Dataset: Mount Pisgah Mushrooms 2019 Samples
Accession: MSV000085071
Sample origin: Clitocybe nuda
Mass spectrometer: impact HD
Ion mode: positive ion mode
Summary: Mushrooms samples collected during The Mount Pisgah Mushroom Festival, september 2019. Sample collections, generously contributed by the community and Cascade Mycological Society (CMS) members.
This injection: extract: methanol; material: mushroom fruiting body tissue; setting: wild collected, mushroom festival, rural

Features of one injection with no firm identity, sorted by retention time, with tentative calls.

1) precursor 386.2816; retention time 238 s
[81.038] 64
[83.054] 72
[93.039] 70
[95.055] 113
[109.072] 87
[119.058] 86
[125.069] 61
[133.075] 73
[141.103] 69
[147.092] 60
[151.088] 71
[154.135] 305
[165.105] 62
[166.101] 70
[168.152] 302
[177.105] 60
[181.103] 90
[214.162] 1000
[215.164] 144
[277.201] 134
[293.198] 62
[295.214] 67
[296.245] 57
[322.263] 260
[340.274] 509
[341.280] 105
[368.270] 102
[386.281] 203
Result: Main product ions: 368.270 C23H34N3O+, 340.274 C22H34N3+. Tentative composition C23H36N3O2+.

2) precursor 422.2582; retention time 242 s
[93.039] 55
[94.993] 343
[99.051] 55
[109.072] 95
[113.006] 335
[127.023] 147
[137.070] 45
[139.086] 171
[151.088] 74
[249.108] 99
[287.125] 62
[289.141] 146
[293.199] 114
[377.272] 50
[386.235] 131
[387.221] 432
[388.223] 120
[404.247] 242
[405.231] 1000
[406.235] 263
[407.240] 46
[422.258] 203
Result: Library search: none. No confident formula. Losses from the precursor: NH3 to 405.231, H2O to 404.247, H2O + NH3 to 387.221, 2 H2O to 386.235.

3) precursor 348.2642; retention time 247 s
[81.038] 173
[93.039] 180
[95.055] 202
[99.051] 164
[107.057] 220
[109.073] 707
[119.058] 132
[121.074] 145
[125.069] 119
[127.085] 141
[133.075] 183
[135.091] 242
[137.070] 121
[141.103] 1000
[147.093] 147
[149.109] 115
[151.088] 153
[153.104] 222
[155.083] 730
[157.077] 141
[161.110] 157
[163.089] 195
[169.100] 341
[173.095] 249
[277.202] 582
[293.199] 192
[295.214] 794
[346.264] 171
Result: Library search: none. No confident formula. Low-mass fragments fit 141.103 C7H13N2O+, 135.091 C8H11N2+.
